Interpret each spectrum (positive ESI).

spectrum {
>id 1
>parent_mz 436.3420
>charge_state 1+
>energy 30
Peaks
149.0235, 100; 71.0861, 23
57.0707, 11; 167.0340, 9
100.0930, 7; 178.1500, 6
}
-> C26H46NO4+; most likely C26H42O4 as [M+NH4]+. No structure assigned. Likely class: Benzene and substituted derivatives. Retention time: 218 s.
Chance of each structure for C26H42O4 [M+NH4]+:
- 0.11 Dinonyl phthalate, CCCCCCCCCOC(=O)c1ccccc1C(=O)OCCCCCCCCC
- 0.05 Octyl decyl phthalate, CCCCCCCCCCOC(=O)c1ccccc1C(=O)OCCCCCCCC
- 0.04 1-O-heptyl 2-O-undecyl benzene-1,2-dicarboxylate, CCCCCCCCCCCOC(=O)c1ccccc1C(=O)OCCCCCCC
- 0.03 bis(2-ethylheptyl) benzene-1,2-dicarboxylate, CCCCCC(CC)COC(=O)c1ccccc1C(=O)OCC(CC)CCCCC
- 0.77 other
Assigned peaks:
- 167.0340: C8H7O4+
- 149.0235: C8H5O3+
- 71.0861: C5H11+
- 57.0707: C4H9+

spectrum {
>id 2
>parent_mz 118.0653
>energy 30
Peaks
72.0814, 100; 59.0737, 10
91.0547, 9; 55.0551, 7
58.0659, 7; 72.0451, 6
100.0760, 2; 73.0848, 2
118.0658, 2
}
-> Composition C8H8N+; not identified further. The spectrum may be mixed. Retention time: 220 s.

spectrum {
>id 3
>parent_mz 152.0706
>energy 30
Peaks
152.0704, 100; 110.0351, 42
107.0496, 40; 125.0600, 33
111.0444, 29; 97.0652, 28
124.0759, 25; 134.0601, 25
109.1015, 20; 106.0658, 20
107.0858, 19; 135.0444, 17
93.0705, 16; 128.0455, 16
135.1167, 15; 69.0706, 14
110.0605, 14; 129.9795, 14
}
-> Composition C8H10NO2+; not identified further. The spectrum may be mixed. Retention time: 217 s.
Assigned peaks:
- 152.0704: C8H10NO2+ (precursor)
- 135.0444: C8H7O2+ (NH3 lost)
- 134.0601: C8H8NO+ (H2O lost)
- 125.0600: C7H9O2+ (HCN lost)
- 124.0759: C7H10NO+ (CO lost)
- 111.0444: C6H7O2+ (C2H3N lost)
- 110.0605: C6H8NO+ (C2H2O lost)
- 107.0496: C7H7O+ (CH3NO lost)
- 106.0658: C7H8N+ (CH2O2 lost)
- 97.0652: C6H9O+ (C2HNO lost)
- 93.0705: C7H9+ (CHNO2 lost)
- 69.0706: C5H9+ (C3HNO2 lost)

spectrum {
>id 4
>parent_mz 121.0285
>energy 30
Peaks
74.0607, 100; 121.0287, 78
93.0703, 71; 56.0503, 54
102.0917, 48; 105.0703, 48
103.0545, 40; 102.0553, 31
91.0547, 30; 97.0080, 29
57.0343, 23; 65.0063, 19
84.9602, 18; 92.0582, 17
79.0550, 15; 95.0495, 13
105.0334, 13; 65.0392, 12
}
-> Tentative composition C7H5O2+. The call may need more than this one scan. Some main peaks are unassigned, so the spectrum may be mixed. The spectrum may be mixed. Retention time: 218 s.

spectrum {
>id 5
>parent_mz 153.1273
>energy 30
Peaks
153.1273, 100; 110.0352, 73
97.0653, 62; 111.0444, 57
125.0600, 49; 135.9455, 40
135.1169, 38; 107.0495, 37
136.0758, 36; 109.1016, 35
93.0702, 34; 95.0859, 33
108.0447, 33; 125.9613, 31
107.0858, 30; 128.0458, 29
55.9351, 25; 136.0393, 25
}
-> Composition C10H17O+; not identified further. The spectrum may be mixed. Retention time: 218 s.

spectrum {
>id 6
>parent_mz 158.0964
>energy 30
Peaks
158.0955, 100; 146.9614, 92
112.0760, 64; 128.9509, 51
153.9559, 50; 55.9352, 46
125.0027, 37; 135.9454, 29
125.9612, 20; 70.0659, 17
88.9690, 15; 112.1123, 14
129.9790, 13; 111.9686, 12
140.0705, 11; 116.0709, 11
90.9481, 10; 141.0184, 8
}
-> Unassigned. The spectrum may be mixed. Retention time: 216 s.

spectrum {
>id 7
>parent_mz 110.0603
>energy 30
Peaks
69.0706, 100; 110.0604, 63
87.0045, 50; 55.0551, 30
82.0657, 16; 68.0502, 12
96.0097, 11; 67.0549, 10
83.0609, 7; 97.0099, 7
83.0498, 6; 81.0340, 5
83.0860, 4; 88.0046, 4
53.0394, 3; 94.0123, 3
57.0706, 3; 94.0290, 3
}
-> Composition C6H8NO+; not identified further. May be an in-source fragment. Some main peaks are unassigned, so the spectrum may be mixed. Retention time: 219 s.

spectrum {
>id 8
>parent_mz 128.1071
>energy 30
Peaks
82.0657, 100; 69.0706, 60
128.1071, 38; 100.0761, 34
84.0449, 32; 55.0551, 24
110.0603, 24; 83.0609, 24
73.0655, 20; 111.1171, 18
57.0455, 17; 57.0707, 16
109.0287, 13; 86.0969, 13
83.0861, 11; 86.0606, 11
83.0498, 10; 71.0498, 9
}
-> C7H14NO+; most likely C7H13NO as [M+H]+. No structure assigned. The spectrum may be mixed. Retention time: 217 s.
Assigned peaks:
- 128.1071: C7H14NO+ (precursor)
- 100.0761: C5H10NO+ (C2H4 lost)
- 86.0969: C5H12N+ (C2H2O lost)
- 86.0606: C4H8NO+ (C3H6 lost)
- 84.0449: C4H6NO+ (C3H8 lost)
- 83.0861: C6H11+ (CH3NO lost)
- 83.0498: C5H7O+ (C2H7N lost)
- 82.0657: C5H8N+ (C2H6O lost)
- 73.0655: C4H9O+ (C3H5N lost)
- 71.0498: C4H7O+ (C3H7N lost)
- 69.0706: C5H9+ (C2H5NO lost)
- 57.0707: C4H9+ (C3H5NO lost)
- 55.0551: C4H7+ (C3H7NO lost)

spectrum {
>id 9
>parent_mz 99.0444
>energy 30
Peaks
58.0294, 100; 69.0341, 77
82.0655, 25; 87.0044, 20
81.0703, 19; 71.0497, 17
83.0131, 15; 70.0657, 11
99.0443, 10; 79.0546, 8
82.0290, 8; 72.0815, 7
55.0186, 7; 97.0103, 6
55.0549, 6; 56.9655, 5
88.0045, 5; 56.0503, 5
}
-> Losses from the precursor: CH2O to 69.0341. Fragments with one fitting formula: 83.0131 C4H3O2+, 71.0497 C4H7O+, 69.0341 C4H5O+, 58.0294 C2H4NO+, 55.0549 C4H7+. The spectrum may be mixed. Retention time: 219 s.

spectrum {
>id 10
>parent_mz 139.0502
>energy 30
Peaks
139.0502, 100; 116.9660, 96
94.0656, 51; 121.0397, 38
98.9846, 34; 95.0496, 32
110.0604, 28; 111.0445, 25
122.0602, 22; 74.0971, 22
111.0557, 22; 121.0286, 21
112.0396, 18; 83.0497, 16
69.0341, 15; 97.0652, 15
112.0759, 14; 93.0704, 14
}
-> C6H7N2O2+; most likely C6H6N2O2 as [M+H]+. No structure assigned. The spectrum may be mixed. Retention time: 217 s.

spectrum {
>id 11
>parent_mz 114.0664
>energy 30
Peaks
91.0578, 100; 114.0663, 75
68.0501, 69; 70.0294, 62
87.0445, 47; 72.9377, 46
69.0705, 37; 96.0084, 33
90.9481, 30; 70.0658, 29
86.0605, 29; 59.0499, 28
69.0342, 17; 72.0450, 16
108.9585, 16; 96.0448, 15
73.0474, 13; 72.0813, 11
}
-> Tentative composition C4H8N3O+. The call may need more than this one scan. The spectrum may be mixed. Retention time: 218 s.

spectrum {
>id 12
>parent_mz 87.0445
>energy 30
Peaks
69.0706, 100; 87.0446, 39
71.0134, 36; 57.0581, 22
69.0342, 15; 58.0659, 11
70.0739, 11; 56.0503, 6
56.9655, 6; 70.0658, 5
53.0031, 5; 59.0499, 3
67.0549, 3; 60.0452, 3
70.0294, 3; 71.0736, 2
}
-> Tentative composition C4H7O2+. The spectrum may be mixed. Retention time: 215 s.

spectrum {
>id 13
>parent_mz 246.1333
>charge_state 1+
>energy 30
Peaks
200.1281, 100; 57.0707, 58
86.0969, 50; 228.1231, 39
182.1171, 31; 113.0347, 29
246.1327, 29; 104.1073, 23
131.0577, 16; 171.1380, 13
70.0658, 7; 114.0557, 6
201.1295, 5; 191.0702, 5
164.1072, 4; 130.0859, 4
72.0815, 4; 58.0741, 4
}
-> C11H20NO5+; most likely C11H19NO5 as [M+H]+. No structure assigned. Retention time: 219 s.
Chance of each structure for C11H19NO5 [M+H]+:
- 0.24 CC(C)CC(C(=O)O)N1CC(O)CC1C(=O)O
- 0.05 CCC(C)C(C(=O)O)N1CC(O)CC1C(=O)O (in silico)
- 0.71 other
Assigned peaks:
- 246.1327: C11H20NO5+ (precursor)
- 228.1231: C11H18NO4+ (H2O lost)
- 200.1281: C10H18NO3+ (CH2O2 lost)
- 182.1171: C10H16NO2+ (CH2O2 + H2O lost)
- 171.1380: C10H19O2+ (CHNO3 lost)
- 164.1072: C10H14NO+ (CH6O4 lost)
- 114.0557: C5H8NO2+ (C6H12O3 lost)
- 104.1073: C5H14NO+ (C6H6O4 lost)
- 86.0969: C5H12N+ (C6H8O5 lost)
- 70.0658: C4H8N+ (C7H12O5 lost)
- 57.0707: C4H9+ (C7H11NO5 lost)

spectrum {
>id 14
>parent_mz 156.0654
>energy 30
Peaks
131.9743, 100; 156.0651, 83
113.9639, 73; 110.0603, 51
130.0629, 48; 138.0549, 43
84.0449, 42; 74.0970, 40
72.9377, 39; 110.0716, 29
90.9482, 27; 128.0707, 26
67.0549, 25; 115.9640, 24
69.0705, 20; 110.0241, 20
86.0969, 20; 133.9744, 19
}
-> Composition C7H10NO3+; not identified further. This ion alone may not settle the call. The spectrum may be mixed. Retention time: 220 s.

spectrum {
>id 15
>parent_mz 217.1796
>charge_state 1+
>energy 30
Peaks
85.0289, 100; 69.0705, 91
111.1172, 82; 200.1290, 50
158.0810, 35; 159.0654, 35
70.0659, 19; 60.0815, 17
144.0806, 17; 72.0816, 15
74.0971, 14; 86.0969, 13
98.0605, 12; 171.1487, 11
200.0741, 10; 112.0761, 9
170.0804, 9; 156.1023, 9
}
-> Fragments with one fitting formula: 111.1172 C8H15+, 69.0705 C5H9+. Retention time: 219 s.

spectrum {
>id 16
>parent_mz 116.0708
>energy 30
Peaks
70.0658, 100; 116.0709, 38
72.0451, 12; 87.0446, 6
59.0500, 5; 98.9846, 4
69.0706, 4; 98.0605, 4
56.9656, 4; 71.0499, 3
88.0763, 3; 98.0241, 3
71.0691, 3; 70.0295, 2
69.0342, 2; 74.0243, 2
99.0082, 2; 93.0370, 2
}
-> [M+H]+ of C5H9NO2; probably Proline, O=C(O)C1CCCN1 or a near isomer. Retention time: 216 s.
Chance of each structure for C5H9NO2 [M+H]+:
- 0.40 Proline, O=C(O)C1CCCN1
- 0.60 other
Assigned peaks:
- 116.0709: C5H10NO2+ (precursor)
- 87.0446: C4H7O2+ (CH3N lost)
- 72.0451: C3H6NO+ (C2H4O lost)
- 70.0658: C4H8N+ (CH2O2 lost)
- 59.0500: C3H7O+ (C2H3NO lost)

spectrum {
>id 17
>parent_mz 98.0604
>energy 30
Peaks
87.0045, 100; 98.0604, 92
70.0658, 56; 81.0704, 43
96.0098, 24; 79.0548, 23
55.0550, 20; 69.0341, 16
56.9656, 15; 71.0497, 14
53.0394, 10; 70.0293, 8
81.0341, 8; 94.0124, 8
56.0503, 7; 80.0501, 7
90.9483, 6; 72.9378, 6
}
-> Losses from the precursor: CO to 70.0658. Fragments with one fitting formula: 81.0341 C5H5O+, 80.0501 C5H6N+, 71.0497 C4H7O+, 70.0658 C4H8N+, 70.0293 C3H4NO+, 69.0341 C4H5O+. The spectrum may be mixed. Retention time: 220 s.

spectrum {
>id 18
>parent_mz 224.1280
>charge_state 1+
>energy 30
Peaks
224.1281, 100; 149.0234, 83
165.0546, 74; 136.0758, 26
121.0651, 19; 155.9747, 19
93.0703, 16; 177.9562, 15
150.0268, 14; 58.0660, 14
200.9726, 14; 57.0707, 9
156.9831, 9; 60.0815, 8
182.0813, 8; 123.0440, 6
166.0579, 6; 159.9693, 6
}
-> Tentative composition C12H18NO3+. Retention time: 217 s.
Assigned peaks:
- 224.1281: C12H18NO3+ (precursor)
- 182.0813: C9H12NO3+ (C3H6 lost)
- 165.0546: C9H9O3+ (C3H9N lost)
- 136.0758: C8H10NO+ (C4H8O2 lost)
- 123.0440: C7H7O2+ (C5H11NO lost)
- 121.0651: C8H9O+ (C4H9NO2 lost)
- 93.0703: C7H9+ (C5H9NO3 lost)
- 60.0815: C3H10N+ (C9H8O3 lost)
- 58.0660: C3H8N+ (C9H10O3 lost)
- 57.0707: C4H9+ (C8H9NO3 lost)

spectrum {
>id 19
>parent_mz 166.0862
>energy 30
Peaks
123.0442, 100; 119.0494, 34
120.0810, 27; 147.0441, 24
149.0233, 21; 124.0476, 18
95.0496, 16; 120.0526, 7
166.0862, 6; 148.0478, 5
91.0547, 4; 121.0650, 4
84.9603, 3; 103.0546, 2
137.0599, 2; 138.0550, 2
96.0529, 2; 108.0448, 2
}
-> C9H12NO2+; most likely C9H11NO2 as [M+H]+. No structure assigned. The spectrum may be mixed. Retention time: 216 s.
Assigned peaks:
- 166.0862: C9H12NO2+ (precursor)
- 123.0442: C7H7O2+ (C2H5N lost)
- 120.0810: C8H10N+ (CH2O2 lost)
- 119.0494: C8H7O+ (CH5NO lost)
- 95.0496: C6H7O+ (C3H5NO lost)

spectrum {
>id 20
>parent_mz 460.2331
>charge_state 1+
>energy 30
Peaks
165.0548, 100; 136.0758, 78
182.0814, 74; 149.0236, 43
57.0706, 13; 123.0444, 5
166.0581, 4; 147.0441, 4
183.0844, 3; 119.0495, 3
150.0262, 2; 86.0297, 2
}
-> Ranked ion formulas (unconfirmed): C25H34NO7+ (79% of fragment height); C20H39NNaO7S+ (83% of fragment height). Under C25H34NO7+: main product ions: 182.0814 C9H12NO3+, 165.0548 C9H9O3+, 149.0236 C8H5O3+, 123.0444 C7H7O2+, 57.0706 C4H9+. Retention time: 216 s.

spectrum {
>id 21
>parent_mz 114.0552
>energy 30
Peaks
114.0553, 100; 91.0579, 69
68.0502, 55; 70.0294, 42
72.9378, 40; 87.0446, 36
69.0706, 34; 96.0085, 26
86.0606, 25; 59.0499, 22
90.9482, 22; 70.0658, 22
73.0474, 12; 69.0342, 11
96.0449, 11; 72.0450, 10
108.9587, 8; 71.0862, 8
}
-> C5H8NO2+; most likely C5H7NO2 as [M+H]+. No structure assigned. The spectrum may be mixed. Retention time: 216 s.
Assigned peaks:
- 114.0553: C5H8NO2+ (precursor)
- 96.0449: C5H6NO+ (H2O lost)
- 87.0446: C4H7O2+ (HCN lost)
- 86.0606: C4H8NO+ (CO lost)
- 72.0450: C3H6NO+ (C2H2O lost)
- 70.0658: C4H8N+ (CO2 lost)
- 70.0294: C3H4NO+ (C2H4O lost)
- 69.0342: C4H5O+ (CH3NO lost)
- 68.0502: C4H6N+ (CH2O2 lost)
- 59.0499: C3H7O+ (C2HNO lost)

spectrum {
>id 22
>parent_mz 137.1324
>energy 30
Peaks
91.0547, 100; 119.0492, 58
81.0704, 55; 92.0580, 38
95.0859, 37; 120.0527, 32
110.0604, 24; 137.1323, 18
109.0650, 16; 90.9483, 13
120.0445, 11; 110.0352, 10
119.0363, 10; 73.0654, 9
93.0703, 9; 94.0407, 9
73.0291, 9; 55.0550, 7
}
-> Composition C10H17+; not identified further. The spectrum may be mixed. Retention time: 218 s.

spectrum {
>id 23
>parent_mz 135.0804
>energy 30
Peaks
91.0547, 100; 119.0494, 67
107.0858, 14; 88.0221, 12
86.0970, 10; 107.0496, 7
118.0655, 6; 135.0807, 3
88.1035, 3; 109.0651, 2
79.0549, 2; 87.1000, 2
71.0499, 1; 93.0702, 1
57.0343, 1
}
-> C9H11O+; most likely C9H10O as [M+H]+. No structure assigned. The spectrum may be mixed. Retention time: 217 s.
Chance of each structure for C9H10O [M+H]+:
- 0.07 Cinnamic alcohol, OCC=Cc1ccccc1
- 0.03 Indanol, OC1CCc2ccccc21
- 0.90 other
Assigned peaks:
- 135.0807: C9H11O+ (precursor)
- 119.0494: C8H7O+ (CH4 lost)
- 107.0858: C8H11+ (CO lost)
- 107.0496: C7H7O+ (C2H4 lost)
- 91.0547: C7H7+ (C2H4O lost)

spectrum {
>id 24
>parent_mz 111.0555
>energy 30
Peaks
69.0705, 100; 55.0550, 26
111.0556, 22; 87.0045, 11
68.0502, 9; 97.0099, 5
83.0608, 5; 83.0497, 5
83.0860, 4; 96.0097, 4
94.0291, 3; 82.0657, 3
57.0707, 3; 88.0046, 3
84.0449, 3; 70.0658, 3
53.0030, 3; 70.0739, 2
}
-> Tentative composition C5H7N2O+. The call may need more than this one scan. Some main peaks are unassigned, so the spectrum may be mixed. The spectrum may be mixed. Retention time: 219 s.

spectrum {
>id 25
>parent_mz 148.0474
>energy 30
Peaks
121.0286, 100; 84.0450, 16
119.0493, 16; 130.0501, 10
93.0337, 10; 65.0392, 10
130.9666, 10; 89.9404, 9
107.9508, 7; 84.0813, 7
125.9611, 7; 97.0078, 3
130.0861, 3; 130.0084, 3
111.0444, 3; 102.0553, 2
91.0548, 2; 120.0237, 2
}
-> Fragments with one fitting formula: 84.0450 C4H6NO+. The spectrum may be mixed. Retention time: 220 s.

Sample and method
Species: Mus musculus
MS platform: Thermo Q Exactive Orbitrap
Sample metadata: material: kidney; treatment: sham surgery; strain: C57BL/6; method: positive mode; time: day 21 after surgery; chromatography: Reversed phase; ACQUITY UPLC® HSS T3 column
Dataset: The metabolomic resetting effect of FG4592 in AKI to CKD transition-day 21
